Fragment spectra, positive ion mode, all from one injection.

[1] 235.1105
strong (>30%): 136.0760 [C8H10NO+ loss of C4H5NO2] 107.0492 [C7H7O+]
medium (5-30%): 137.0798 129.0661 [C5H9N2O2+] 119.0498 [C8H7O+] 108.0527 98.0966 [C6H12N+] 86.0963 74.0599 [C3H8NO+] 72.0808 [C4H10N+] 72.0446 [C3H6NO+]
weak (<5%): 207.1132 199.0609 190.0875 188.1177 178.1341 162.0921 [C10H12NO+ loss of C2H3NO2] 145.0651 144.1022 121.0645 120.0805 120.0550 116.1071 110.0710 102.0542 91.0548 88.1022 88.0394 87.1006 87.0562 84.0805 84.0448 73.0851 73.0400 70.0648 69.0693
ID: Tentatively cyclo(L-Tyr-Ala), CC1NC(=O)C(Cc2ccc(O)cc2)NC1=O or a related isomer (C12H14N2O3, [M+H]+). Class: Carboxylic acids and derivatives. RT = 608 s.
Candidates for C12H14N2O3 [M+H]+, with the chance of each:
- 0.65 cyclo(L-Tyr-Ala), CC1NC(=O)C(Cc2ccc(O)cc2)NC1=O
- 0.03 CC(O)C1=NC(Cc2ccc(O)cc2)C(=O)N1 (in silico)
- 0.32 none of these

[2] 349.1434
strong (>30%): 331.1292 [C17H19N2O5+ loss of H2O] 276.1237 [C15H18NO4+ loss of C2H3NO2] 210.0918 [C14H12NO+]
medium (5-30%): 349.1399 [precursor] 332.1325 285.1241 [C16H17N2O3+ loss of CH2O2 + H2O] 277.1258 259.1146 258.1129 [C15H16NO3+ loss of C2H5NO3] 240.1021 [C15H14NO2+] 239.1397 212.1065 [C14H14NO+] 211.0953 195.0917 [C13H11N2+] 188.0710 [C11H10NO2+] 173.1291 170.0602 [C11H8NO+] 144.0814 [C10H10N+] 130.0656 [C9H8N+] 72.0809 [C4H10N+]
weak (<5%): 333.1360 286.1274 257.0919 241.1007 215.0821 [C12H11N2O2+] 205.1005 202.0725 201.1229 [C9H17N2O3+] 194.0967 192.0802 [C14H10N+] 145.0760 136.0758 101.0707 [C4H9N2O+] 97.0279 86.0967 74.0603
ID: C17H21N2O6+; most likely C17H20N2O6 as [M+H]+. No structure assigned. RT = 611 s

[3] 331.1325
strong (>30%): 210.1098 86.0963 [C5H12N+] 72.0806 [C4H10N+] 70.0649 [C4H8N+]
medium (5-30%): 331.1308 [precursor] 306.1190 302.1045 289.0982 288.1090 284.0922 [C16H14NO4+ loss of CH5NO] 263.0999 257.0835 249.0991 [C13H15NO4+•] 240.1224 235.1060 231.1716 230.1606 229.1550 219.1337 215.1383 215.0804 201.1251 199.1814 195.0916 [C13H11N2+] 194.1293 188.1281 187.1458 187.1090 185.1649 152.1068 [C9H14NO+] 132.1026 129.1034 120.0811 [C8H10N+] 110.0711 84.0810 [C5H10N+] 69.0687
ID: Best ion formula, uncertain: C17H19N2O5+. This ion alone may not settle the call. RT = 611 s

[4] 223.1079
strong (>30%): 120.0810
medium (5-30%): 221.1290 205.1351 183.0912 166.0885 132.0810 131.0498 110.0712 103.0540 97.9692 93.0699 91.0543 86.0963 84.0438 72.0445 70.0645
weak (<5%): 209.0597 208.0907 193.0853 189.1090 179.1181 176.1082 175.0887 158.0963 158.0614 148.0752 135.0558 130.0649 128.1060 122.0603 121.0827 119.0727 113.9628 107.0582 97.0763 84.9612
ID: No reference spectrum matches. Formula: undetermined. Low-mass fragments fit 132.0810 C9H10N+, 120.0810 C8H10N+, 103.0540 C8H7+, 93.0699 C7H9+, 91.0543 C7H7+, 86.0963 C5H12N+, 72.0445 C3H6NO+. RT = 614 s

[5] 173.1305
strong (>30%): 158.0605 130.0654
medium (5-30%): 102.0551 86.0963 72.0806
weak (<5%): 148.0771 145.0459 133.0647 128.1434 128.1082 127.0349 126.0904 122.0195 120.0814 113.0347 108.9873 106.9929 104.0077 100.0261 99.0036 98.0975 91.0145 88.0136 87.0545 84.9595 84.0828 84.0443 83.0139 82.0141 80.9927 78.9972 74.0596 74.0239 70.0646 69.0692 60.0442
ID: Best ion formula, uncertain: C8H17N2O2+. The call may need more than this one scan. Much of the strong signal is not assigned to this ion. RT = 614 s

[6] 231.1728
strong (>30%): 86.0964 [C5H12N+]
medium (5-30%): 87.1000 72.0808 [C4H10N+] 70.0651 [C4H8N+]
weak (<5%): 118.0866 116.0709 69.0699
ID: Tentatively H-Ile-Val-OH, CCC(C)C(N)C(=O)NC(C(=O)O)C(C)C or a related isomer (C11H22N2O3, [M+H]+). Class: Carboxylic acids and derivatives. RT = 618 s.
Candidates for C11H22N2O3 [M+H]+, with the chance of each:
- 0.26 H-Ile-Val-OH, CCC(C)C(N)C(=O)NC(C(=O)O)C(C)C
- 0.06 Leucylvaline, CC(C)CC(N)C(=O)NC(C(=O)O)C(C)C
- 0.68 none of these

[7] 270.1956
strong (>30%): 211.1446 [C11H19N2O2+ loss of CH5N3]
medium (5-30%): 270.1929 [precursor] 253.1665 [C12H21N4O2+ loss of NH3] 212.1477 183.1496 [C10H19N2O+ loss of C2H5N3O]
weak (<5%): 236.1389 225.1716 213.1501 210.1606 [C11H20N3O+ loss of CH4N2O] 184.1528 182.1658 141.1021 98.0605 [C5H8NO+] 86.0964 70.0650
ID: Tentatively cyclo(L-Leu-Arg), CC(C)CC1NC(=O)C(CCCNC(=N)N)NC1=O or a related isomer (C12H23N5O2, [M+H]+). Class: Carboxylic acids and derivatives. RT = 630 s.
Candidates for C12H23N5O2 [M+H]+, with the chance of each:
- 0.20 cyclo(L-Leu-Arg), CC(C)CC1NC(=O)C(CCCNC(=N)N)NC1=O
- 0.08 CCC(C)C1NC(=O)C(CCCNC(=N)N)NC1=O (in silico)
- 0.72 none of these

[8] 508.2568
strong (>30%): 508.2522 [precursor] 419.2042 [C19H27N6O5+ loss of C3H7NO2] 391.2094 [C18H27N6O4+] 227.1142 [C9H15N4O3+] 110.0714 [C5H8N3+]
medium (5-30%): 437.2148 [C19H29N6O6+ loss of C3H5NO] 420.2075 392.2126 228.1176 209.1037 [C9H13N4O2+] 111.0746 86.0964 [C5H12N+]
weak (<5%): 491.2444 490.2419 [C22H32N7O6+ loss of H2O] 462.2466 438.2177 421.2101 401.1940 393.2149 375.2144 373.1989 [C18H25N6O3+] 362.1828 357.2034 340.1984 254.1503 [C12H20N3O3+] 251.1507 245.1401 237.0983 234.1239 223.1558 [C11H19N4O+] 210.1067 181.1088 166.0616 156.0770 138.0666 83.0603
ID: C22H34N7O7+; most likely C22H33N7O7 as [M+H]+. No structure assigned. RT = 634 s.
Candidates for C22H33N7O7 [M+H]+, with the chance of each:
- 0.12 CC(C)CC(NC(=O)CNC(=O)C1CCC(=O)N1)C(=O)NC(Cc1cnc[nH]1)C(=O)NC(C)C(=O)O (in silico)
- 0.07 CCC(C)C(NC(=O)CNC(=O)C1CCC(=O)N1)C(=O)NC(Cc1cnc[nH]1)C(=O)NC(C)C(=O)O (in silico)
- 0.81 none of these

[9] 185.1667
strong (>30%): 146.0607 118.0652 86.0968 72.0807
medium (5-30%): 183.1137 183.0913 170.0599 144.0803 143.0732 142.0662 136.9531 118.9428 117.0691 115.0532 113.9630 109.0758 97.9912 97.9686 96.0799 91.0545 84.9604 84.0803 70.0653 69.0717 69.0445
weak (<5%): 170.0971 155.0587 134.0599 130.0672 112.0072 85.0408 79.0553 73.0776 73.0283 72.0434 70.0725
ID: Best ion formula, uncertain: C10H21N2O+. Much of the strong signal is not assigned to this ion. RT = 635 s

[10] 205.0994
strong (>30%): 146.0603 [C9H8NO+ loss of C2H5NO] 118.0653 [C8H8N+ loss of C3H5NO2]
medium (5-30%): 188.0710 [C11H10NO2+ loss of NH3] 170.0603 [C11H8NO+ loss of H2O + NH3] 159.0919 [C10H11N2+ tryptophan immonium] 147.0637 144.0811 [C10H10N+ loss of CH3NO2] 143.0730 132.0809 [C9H10N+ loss of C2H3NO2]
weak (<5%): 189.0737 171.0636 160.0951 160.0763 145.0843 144.0452 142.0654 [C10H8N+ loss of CH5NO2] 133.0843 130.0654 119.0684 117.0698 115.0540 86.0964 74.0238
ID: Likely Tryptophan, NC(Cc1c[nH]c2ccccc12)C(=O)O (C11H12N2O2, [M+H]+). RT = 642 s.
Candidates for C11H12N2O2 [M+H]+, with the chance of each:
- 0.82 Tryptophan, NC(Cc1c[nH]c2ccccc12)C(=O)O
- 0.18 none of these

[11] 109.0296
strong (>30%): 81.0334 [C5H5O+ loss of CO]
medium (5-30%): 93.0575 91.0541 65.0386 [C5H5+ loss of CO2] 53.0384 [C4H5+ loss of C2O2]
weak (<5%): 109.0287 [precursor] 107.0754 105.0035 99.9499 96.9876 96.0698 94.0660 92.0498 90.9471 88.9511 87.0042 86.9906 83.9832 83.0477 83.0363 82.0366 82.0134 80.0490 79.0538 79.0402 78.9966 77.0382 73.9691 72.9375 70.9409 70.0482 68.9821 68.0252 67.0401 56.9638 49.0056
ID: C6H5O2+; most likely C6H4O2 as [M+H]+. No structure assigned. RT = 645 s.
Candidates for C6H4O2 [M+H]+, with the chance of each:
- 0.30 1,4-benzoquinone, O=C1C=CC(=O)C=C1
- 0.14 1,2-Benzoquinone, O=C1C=CC=CC1=O
- 0.56 none of these

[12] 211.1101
strong (>30%): 141.1027 [C7H13N2O+ loss of C3H2O2] 113.1075 [C6H13N2+ loss of C4H2O3] 109.0282 [C6H5O2+] 96.0808 [C6H10N+] 85.0396 [C3H5N2O+] 84.9598 81.0336 [C5H5O+] 69.0701 [C5H9+]
medium (5-30%): 209.1296 193.0431 191.1185 182.9965 164.9858 164.1068 151.0757 [C9H11O2+ loss of CH4N2O] 146.0607 [C9H8NO+ loss of CH7NO2] 124.0760 [C7H10NO+ loss of C3H5NO2] 114.1116 113.0351 [C4H5N2O2+ loss of C6H10O] 110.0314 95.0497 [C6H7O+] 94.0659 [C6H8N+] 86.0965 [C5H12N+] 84.0811 [C5H10N+] 73.0395 [C2H5N2O+] 72.0809 [C4H10N+] 70.0651 [C4H8N+]
weak (<5%): 211.1064 [precursor] 194.0456 193.1347 147.0816 142.1062 123.0915 [C7H11N2+ loss of C3H4O3] 98.0967 [C6H12N+] 91.0551 [C7H7+] 86.0599
ID: Best ion formula, uncertain: C10H15N2O3+. RT = 650 s

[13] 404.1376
strong (>30%): 136.0621 [C5H6N5+]
medium (5-30%): 323.1973 230.1390 [C11H20NO4+] 213.0161 [C5H10O7P+] 196.1339 [C11H18NO2+] 137.0648 98.9845 [H4O4P+] 97.0284 [C5H5O2+] 86.0963 [C5H12N+]
weak (<5%): 371.2181 353.2077 324.2004 277.1921 258.1325 245.1855 214.0197 212.1283 [C11H18NO3+] 210.1126 200.1287 195.0060 194.1186 188.0709 [C11H10NO2+] 164.9946 164.1072 115.0391 85.0284 70.0648 69.0332
ID: Tentatively B-Factor, CCCCOP(=O)(O)OC1C(CO)OC(n2cnc3c(N)ncnc32)C1O or a related isomer (C14H22N5O7P, [M+H]+). Class: Purine nucleotides. RT = 657 s.
Candidates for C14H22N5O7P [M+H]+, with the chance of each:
- 0.25 B-Factor, CCCCOP(=O)(O)OC1C(CO)OC(n2cnc3c(N)ncnc32)C1O
- 0.75 none of these

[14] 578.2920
strong (>30%): 229.1552 [C11H21N2O3+]
medium (5-30%): 514.2885 [C23H40N5O8+ loss of CH4OS] 377.1931 376.1905 [C16H30N3O5S+] 358.1805 [C16H28N3O4S+] 350.1388 [C13H24N3O6S+] 332.1282 [C13H22N3O5S+] 314.1172 312.1926 [C15H26N3O4+] 306.1133 288.1021 286.1396 [C12H20N3O5+] 268.1302 [C12H18N3O4+] 267.1348 [C13H19N2O4+] 259.0752 245.0960 230.1587 203.1035 [C8H15N2O4+] 185.0936 120.0479 [C4H10NOS+] 70.0652 [C4H8N+] 56.0495 [C3H6N+]
weak (<5%): 515.2925 428.2132 359.1830 333.1309 294.1809 270.0901 250.1186 249.0912 224.1032 217.1336 217.1007 214.0540 181.0973 [C9H13N2O2+] 74.0599
ID: Best ion formula, uncertain: C24H44N5O9S+. RT = 659 s

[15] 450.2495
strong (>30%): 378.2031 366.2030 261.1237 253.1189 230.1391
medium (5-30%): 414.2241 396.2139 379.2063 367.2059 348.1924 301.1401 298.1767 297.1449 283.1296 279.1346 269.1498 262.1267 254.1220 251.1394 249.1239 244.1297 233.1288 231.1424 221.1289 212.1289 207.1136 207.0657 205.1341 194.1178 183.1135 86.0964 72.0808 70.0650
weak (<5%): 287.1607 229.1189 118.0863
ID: Probably not a sample metabolite as such: magnesium adduct ion, MgC18H39N4O5Cl+. RT = 673 s

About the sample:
Instrument: maXis
Preparation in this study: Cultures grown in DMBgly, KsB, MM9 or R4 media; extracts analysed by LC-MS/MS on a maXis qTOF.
Medium: MM9
Run type: medium control
Data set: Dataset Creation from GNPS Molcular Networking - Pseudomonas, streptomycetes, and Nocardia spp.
